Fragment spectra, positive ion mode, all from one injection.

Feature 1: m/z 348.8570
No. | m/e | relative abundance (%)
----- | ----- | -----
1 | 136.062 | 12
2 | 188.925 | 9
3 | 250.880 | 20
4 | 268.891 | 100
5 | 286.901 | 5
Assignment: Reads as inorganic or metal-containing ion. (p = 0.80). Retention 238 s.

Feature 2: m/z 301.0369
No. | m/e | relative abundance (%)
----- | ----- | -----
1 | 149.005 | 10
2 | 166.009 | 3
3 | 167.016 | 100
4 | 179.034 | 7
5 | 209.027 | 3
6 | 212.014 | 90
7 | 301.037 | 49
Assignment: Ranked ion formulas (unconfirmed): C12H13O7S+, score 0.88. Top candidate: [M+H]+ of C12H12O7S. Under C12H13O7S+: assigned ions: 179.034 C9H7O4+, 167.016 C8H7O2S+, 149.005 C8H5OS+. Retention 352 s.

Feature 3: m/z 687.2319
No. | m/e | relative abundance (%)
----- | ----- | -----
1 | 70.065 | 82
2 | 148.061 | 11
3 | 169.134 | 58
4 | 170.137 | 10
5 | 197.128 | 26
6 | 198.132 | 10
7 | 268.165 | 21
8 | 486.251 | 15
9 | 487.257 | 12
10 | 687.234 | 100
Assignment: Fragments with one fitting formula: 169.134 C9H17N2O+, 148.061 C5H10NO4+, 70.065 C4H8N+. Possible markers: 70.065 (proline immonium). Retention 448 s.

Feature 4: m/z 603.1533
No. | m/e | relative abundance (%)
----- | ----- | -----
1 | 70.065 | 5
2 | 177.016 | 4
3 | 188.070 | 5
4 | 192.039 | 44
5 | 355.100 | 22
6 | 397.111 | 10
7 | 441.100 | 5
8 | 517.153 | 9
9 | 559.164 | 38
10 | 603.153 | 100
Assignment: Losses from the precursor: CO2 to 559.164, C3H2O3 to 517.153, C6H10O5 to 441.100. Fragments with one fitting formula: 70.065 C4H8N+. Retention 459 s.

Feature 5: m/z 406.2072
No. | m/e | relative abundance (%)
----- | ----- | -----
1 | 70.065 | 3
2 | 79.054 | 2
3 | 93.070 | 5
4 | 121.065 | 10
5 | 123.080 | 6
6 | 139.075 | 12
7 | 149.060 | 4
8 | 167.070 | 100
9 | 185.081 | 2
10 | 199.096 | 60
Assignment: Ranked ion formulas (unconfirmed): C18H32NO9+, score 0.88; C19H36NO4S2+, score 0.10. Top candidate: [M+NH4]+ of C18H28O9. Under C18H32NO9+: fragment formulas: 199.096 C10H15O4+, 167.070 C9H11O3+, 139.075 C8H11O2+, 123.080 C8H11O+, 121.065 C8H9O+, 93.070 C7H9+. Retention 467 s.

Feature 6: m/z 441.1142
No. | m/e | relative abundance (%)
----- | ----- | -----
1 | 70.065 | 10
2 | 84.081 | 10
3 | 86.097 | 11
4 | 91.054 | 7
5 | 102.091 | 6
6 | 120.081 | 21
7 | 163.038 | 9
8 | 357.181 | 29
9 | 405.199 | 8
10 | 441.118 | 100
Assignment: Fragments with one fitting formula: 120.081 C8H10N+, 91.054 C7H7+, 86.097 C5H12N+, 84.081 C5H10N+, 70.065 C4H8N+. Possible markers: 120.081 (phenylalanine immonium), 91.054 (benzyl or tropylium), 86.097 (leucine or isoleucine immonium). Retention 487 s.

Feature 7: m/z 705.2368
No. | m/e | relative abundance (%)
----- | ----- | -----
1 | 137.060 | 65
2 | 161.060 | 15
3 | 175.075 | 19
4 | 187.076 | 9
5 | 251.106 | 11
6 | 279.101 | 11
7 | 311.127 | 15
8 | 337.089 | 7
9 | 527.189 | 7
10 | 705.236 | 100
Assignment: Tentatively COc1cc(C2Oc3c(OC)cc(C=CCOC4OC(CO)C(O)C(O)C4O)cc3C2CO)ccc1OC1OC(CO)C(O)C(O)C1O or a related isomer (C32H42O16, [M+Na]+). Likely class: 2-arylbenzofuran flavonoids. (p = 0.52). Retention 490 s.
Chance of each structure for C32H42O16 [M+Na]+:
  0.18 COc1cc(C2Oc3c(OC)cc(C=CCOC4OC(CO)C(O)C(O)C4O)cc3C2CO)ccc1OC1OC(CO)C(O)C(O)C1O
  0.05 COc1ccc(C2Oc3c(OC)cc(C=CCOC4OC(CO)C(O)C(O)C4O)cc3C2CO)cc1OC1OC(CO)C(O)C(O)C1O
  0.03 COc1cc(C2Oc3c(OC)cc(C=CCOC4OC(CO)C(O)C(O)C4O)cc3C2COC2OC(CO)C(O)C(O)C2O)ccc1O (in silico)
  0.74 something else

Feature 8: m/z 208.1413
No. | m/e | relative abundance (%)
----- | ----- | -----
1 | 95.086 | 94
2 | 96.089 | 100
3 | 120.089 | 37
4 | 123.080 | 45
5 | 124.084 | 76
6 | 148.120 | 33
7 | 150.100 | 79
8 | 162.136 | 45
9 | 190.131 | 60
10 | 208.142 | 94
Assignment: Losses from the precursor: H2O to 190.131, CH2O2 to 162.136, C2H4O2 to 148.120. Composition C13H19O2+; not identified further. What was isolated is the M+1 isotope of that ion. Retention 495 s.

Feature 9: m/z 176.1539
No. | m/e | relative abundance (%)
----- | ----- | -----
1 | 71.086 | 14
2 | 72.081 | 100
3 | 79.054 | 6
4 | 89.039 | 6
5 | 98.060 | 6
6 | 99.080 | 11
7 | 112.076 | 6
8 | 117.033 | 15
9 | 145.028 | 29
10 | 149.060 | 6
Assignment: No annotation. Retention 496 s.

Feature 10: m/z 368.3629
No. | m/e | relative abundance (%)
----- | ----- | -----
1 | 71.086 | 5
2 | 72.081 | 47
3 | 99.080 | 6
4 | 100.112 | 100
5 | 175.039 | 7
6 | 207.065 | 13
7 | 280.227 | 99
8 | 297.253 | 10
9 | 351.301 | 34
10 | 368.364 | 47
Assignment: Best ion formula, uncertain: C22H46N3O+. This scan alone may not settle the call. Retention 498 s.

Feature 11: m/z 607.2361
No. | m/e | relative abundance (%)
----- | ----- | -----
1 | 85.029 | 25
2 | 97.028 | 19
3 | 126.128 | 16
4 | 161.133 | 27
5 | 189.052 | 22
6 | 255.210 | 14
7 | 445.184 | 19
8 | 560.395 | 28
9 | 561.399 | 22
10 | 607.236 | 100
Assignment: Losses from the precursor: C6H10O5 to 445.184. Fragments with one fitting formula: 161.133 C12H17+, 126.128 C8H16N+, 97.028 C5H5O2+, 85.029 C4H5O2+. Retention 505 s.

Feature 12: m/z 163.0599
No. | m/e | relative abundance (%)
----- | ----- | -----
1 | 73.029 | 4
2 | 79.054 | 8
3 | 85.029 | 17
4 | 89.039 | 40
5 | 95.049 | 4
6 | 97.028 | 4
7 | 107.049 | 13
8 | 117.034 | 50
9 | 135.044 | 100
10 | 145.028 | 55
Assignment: Best ion formula, uncertain: C6H11O5+. Some main peaks are unassigned, so the spectrum may be mixed. Retention 518 s.

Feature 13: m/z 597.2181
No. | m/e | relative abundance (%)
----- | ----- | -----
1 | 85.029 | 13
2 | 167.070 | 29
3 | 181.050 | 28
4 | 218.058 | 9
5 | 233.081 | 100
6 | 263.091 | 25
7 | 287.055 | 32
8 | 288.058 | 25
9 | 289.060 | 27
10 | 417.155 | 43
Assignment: Losses from the precursor: C6H12O6 to 417.155. Fragment formulas: 417.155 C22H25O8+, 287.055 C15H11O6+, 233.081 C13H13O4+. Tentatively COc1cc(C(=O)C2COC(c3cc(OC)c(OC4OC(CO)C(O)C(O)C4O)c(OC)c3)C2CO)cc(OC)c1O or a related isomer (C28H36O14, [M+H]+). Likely class: Lignan glycosides. (p = 0.51). Retention 520 s.

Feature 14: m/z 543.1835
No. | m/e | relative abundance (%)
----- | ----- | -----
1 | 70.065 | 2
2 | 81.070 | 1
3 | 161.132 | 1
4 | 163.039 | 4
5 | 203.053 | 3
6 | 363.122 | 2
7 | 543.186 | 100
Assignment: Losses from the precursor: C6H12O6 to 363.122. Fragments with one fitting formula: 161.132 C12H17+, 81.070 C6H9+, 70.065 C4H8N+. Possible markers: 70.065 (proline immonium). Retention 525 s.

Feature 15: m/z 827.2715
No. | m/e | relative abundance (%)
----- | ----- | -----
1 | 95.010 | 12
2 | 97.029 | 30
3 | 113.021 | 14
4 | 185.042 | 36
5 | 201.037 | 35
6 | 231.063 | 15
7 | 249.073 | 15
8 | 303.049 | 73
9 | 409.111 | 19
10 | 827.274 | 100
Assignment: Fragments with one fitting formula: 97.029 C5H5O2+. Retention 543 s.

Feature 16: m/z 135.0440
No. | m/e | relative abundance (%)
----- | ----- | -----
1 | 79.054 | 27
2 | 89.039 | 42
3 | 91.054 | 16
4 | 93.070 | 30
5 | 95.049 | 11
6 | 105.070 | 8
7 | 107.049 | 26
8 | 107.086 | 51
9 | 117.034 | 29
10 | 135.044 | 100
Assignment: Losses from the precursor: H2O to 117.034, CO to 107.049, CO2 to 91.054, CH2O2 to 89.039. Main product ions: 117.034 C8H5O+, 89.039 C7H5+. Composition C8H7O2+; not identified further. May be an in-source fragment. (p = 1.00). Retention 543 s.

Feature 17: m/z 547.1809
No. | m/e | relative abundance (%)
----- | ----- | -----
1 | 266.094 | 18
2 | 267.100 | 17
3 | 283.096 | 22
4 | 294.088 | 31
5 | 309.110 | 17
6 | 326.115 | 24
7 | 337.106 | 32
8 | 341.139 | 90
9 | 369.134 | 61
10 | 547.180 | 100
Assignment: Fragment formulas: 369.134 C21H21O6+, 341.139 C20H21O5+, 337.106 C20H17O5+. Best ion formula, uncertain: C27H31O12+. (p = 0.78). Retention 548 s.

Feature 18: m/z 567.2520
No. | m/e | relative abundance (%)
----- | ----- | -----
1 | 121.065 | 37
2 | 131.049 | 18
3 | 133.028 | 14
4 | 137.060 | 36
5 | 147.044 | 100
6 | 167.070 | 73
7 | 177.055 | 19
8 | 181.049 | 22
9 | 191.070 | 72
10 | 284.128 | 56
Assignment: Possibly a dimer of the ion at 284.128. Fragments with one fitting formula: 121.065 C8H9O+. Retention 562 s.

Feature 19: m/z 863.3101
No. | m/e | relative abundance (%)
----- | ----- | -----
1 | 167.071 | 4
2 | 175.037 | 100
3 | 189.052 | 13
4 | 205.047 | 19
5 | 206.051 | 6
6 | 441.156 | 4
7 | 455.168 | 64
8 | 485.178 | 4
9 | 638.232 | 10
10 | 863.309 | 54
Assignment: Best ion formula, uncertain: C44H48N4NaO13+. Another ion of the same compound would help confirm this. (p = 0.58). Retention 565 s.

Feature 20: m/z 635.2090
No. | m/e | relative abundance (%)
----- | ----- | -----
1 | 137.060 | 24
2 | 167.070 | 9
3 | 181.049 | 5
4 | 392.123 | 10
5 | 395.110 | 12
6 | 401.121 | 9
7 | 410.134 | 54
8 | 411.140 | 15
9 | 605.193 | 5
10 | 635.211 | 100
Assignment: Peaks explained: 395.110 C20H20NaO7+, 181.049 C9H9O4+, 167.070 C9H11O3+, 137.060 C8H9O2+. Best ion formula, uncertain: C32H36NaO12+. (p = 0.74). Retention 567 s.

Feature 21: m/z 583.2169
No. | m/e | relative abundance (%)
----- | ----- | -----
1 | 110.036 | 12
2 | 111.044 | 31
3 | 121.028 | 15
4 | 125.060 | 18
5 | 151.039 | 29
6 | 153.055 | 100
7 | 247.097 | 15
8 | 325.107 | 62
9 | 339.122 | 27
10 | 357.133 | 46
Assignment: Main product ions: 357.133 C20H21O6+, 339.122 C20H19O5+, 325.107 C19H17O5+, 153.055 C8H9O3+, 151.039 C8H7O3+, 111.044 C6H7O2+. Best ion formula, uncertain: C31H35O11+. (p = 0.81). Retention 567 s.

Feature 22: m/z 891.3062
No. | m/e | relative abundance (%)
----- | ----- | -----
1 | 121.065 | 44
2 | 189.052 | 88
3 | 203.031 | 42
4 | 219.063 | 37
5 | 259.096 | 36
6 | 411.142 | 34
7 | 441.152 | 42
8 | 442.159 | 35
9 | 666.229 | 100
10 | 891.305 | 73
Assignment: Fragments with one fitting formula: 121.065 C8H9O+. Retention 572 s.

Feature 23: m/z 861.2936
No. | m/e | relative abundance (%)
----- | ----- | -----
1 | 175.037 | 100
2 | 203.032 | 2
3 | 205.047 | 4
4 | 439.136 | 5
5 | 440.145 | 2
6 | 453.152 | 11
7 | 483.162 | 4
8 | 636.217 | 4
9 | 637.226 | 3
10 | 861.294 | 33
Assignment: Best ion formula, uncertain: C43H50NaO17+. (p = 0.66). Retention 580 s.

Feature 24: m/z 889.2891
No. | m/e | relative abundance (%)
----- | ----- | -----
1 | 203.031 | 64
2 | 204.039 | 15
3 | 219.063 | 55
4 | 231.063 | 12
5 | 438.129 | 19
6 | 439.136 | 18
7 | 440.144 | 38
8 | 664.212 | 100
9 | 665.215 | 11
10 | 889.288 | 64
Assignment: Fragments: 439.136 C22H24NaO8+, 231.063 C11H12NaO4+, 219.063 C10H12NaO4+, 203.031 C9H8NaO4+. Ion C44H50NaO18+, likely [M+Na]+ of C44H50O18; structure open. Likely class: Furanoid lignans. (p = 0.81). Retention 589 s.
Chance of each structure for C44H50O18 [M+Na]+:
  0.20 COc1cc(C(=O)C(CO)Oc2c(OC)cc(C3OCC4C(c5cc(OC)c(OC(CO)C(=O)c6cc(OC)c(O)c(OC)c6)c(OC)c5)OCC34)cc2OC)cc(OC)c1O (in silico)
  0.80 something else

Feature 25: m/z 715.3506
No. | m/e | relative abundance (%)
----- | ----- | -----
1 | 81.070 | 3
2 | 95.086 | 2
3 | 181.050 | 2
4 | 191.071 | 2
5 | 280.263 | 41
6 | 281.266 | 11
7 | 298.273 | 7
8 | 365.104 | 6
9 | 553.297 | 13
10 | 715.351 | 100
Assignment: Losses from the precursor: C6H10O5 to 553.297. Fragments: 553.297 C27H46NaO10+, 365.104 C12H22NaO11+. Ion C33H56NaO15+, likely [M+Na]+ of C33H56O15; structure open. Retention 591 s.

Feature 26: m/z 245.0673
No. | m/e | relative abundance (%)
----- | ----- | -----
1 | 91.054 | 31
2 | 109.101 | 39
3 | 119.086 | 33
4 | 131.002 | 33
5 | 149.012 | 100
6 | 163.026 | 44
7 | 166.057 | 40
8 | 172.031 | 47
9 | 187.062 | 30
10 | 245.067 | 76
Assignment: Fragments with one fitting formula: 109.101 C8H13+, 91.054 C7H7+. Possible markers: 91.054 (benzyl or tropylium). Retention 595 s.

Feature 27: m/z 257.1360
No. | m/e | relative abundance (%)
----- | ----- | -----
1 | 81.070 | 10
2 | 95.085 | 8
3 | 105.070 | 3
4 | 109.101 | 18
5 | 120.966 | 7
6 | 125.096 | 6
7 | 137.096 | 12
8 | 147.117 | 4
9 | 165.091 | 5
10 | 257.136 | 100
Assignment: Ion C11H22NaO5+, likely [M+Na]+ of C11H22O5; structure open. Another ion of the same compound would help confirm this. (p = 0.73). Retention 601 s.

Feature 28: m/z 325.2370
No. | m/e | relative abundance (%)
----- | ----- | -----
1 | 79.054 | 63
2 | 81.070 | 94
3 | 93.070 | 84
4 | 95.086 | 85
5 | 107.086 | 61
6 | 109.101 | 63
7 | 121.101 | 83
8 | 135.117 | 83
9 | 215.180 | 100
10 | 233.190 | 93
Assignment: Assigned ions: 215.180 C16H23+, 81.070 C6H9+. Probably MG 16:3, C19H32O4, as [M+H]+. (p = 0.88). Retention 623 s.

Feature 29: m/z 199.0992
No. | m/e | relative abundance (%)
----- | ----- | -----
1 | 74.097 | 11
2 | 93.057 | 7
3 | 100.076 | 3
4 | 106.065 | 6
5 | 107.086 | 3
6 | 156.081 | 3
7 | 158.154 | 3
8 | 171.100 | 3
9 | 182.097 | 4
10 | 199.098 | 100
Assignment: Fragments with one fitting formula: 156.081 C11H10N+, 107.086 C8H11+, 106.065 C7H8N+. Ranked ion formulas (unconfirmed): C10H16ClN2+, score 0.09. Retention 646 s.

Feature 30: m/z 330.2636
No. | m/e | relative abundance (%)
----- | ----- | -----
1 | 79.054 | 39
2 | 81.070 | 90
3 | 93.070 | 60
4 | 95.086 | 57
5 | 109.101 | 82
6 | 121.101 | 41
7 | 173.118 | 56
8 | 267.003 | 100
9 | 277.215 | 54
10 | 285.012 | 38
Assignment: Fragment formulas: 109.101 C8H13+, 95.086 C7H11+, 93.070 C7H9+, 81.070 C6H9+. Composition C18H36NO4+; not identified further. (p = 1.00). Retention 686 s.

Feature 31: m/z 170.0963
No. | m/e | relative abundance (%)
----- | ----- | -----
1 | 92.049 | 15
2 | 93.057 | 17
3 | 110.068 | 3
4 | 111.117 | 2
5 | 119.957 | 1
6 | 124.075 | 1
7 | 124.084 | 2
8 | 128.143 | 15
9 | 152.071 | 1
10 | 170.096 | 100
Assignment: Losses from the precursor: C6H6 to 92.049. Composition C12H12N+; not identified further. Likely class: Benzene and substituted derivatives. This scan alone may not settle the call. (p = 0.98). Retention 704 s.

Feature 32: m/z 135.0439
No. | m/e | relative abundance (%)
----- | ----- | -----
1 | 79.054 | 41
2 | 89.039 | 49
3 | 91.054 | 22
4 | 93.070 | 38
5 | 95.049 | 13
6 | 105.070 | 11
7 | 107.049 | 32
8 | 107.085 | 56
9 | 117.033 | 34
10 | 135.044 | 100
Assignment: Losses from the precursor: H2O to 117.033, CO to 107.049, CO2 to 91.054, CH2O2 to 89.039. Peaks explained: 89.039 C7H5+, 79.054 C6H7+. Ion C8H7O2+, likely [M+H]+ of C8H6O2; structure open. (p = 0.82). Retention 714 s.
Chance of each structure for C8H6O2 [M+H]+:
  0.05 Phthalide, O=C1OCc2ccccc21
  0.05 cycloocta-2,5,7-triene-1,4-dione, O=c1ccccc(=O)cc1
  0.04 4H-1-benzofuran-2-one, O=C1C=C2CC=CC=C2O1
  0.03 Phthalaldehyde, O=Cc1ccccc1C=O
  0.83 something else

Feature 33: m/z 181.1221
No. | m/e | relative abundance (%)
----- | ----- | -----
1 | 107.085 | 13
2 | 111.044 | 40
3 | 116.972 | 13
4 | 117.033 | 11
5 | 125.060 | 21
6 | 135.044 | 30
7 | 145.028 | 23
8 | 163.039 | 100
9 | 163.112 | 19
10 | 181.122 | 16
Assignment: Losses from the precursor: H2O to 163.112, C4H8 to 125.060. Composition C11H17O2+; not identified further. Some main peaks are unassigned, so the spectrum may be mixed. Retention 722 s.

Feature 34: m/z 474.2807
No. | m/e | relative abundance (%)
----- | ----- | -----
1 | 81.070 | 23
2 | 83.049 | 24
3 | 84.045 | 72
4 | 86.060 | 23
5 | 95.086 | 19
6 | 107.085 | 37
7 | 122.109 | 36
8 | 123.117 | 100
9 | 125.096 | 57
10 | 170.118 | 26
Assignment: Best ion formula, uncertain: C22H40N3O8+. Another ion of the same compound would help confirm this. (p = 0.73). Retention 766 s.

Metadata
Sample origin: Solanum lycopersicum
MS platform: Q Exactive
Preparation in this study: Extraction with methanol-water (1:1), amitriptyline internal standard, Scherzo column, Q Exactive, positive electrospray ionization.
Extract: methanol-water (1:1)
Material: Stem
Method: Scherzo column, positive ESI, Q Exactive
Title: Tomato Endophyte Positive Mode
Repository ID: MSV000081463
